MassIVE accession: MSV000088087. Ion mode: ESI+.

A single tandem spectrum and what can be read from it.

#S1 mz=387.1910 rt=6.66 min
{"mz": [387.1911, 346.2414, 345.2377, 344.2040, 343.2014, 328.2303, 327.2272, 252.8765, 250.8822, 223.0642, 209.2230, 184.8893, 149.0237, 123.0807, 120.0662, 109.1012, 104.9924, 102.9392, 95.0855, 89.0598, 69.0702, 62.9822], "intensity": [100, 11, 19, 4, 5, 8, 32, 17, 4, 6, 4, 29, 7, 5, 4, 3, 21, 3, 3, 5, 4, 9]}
Neutral losses: CO2 to 343.2014. Small ions: 123.0807 C8H11O+, 120.0662 C4H10NO3+, 109.1012 C8H13+, 95.0855 C7H11+, 89.0598 C4H9O2+, 69.0702 C5H9+.
